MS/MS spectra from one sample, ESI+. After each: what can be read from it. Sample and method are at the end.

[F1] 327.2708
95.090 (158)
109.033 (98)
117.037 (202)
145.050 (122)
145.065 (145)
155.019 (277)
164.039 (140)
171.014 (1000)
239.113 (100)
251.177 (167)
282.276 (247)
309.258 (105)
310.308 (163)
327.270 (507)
No confident match or formula. RT = 6.7 min

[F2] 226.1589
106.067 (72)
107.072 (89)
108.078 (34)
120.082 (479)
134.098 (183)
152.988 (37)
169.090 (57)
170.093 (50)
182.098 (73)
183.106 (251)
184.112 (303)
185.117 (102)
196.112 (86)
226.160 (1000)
Tentative composition C16H20N+. This spectrum alone may not be enough to confirm it. RT = 6.7 min

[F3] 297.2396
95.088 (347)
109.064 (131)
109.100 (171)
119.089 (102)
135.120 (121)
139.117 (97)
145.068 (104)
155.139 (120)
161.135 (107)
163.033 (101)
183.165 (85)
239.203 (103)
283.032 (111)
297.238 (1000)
Not annotated. RT = 6.8 min

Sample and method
MS platform: maXis
Method: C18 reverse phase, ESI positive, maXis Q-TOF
Run type: blank
Title: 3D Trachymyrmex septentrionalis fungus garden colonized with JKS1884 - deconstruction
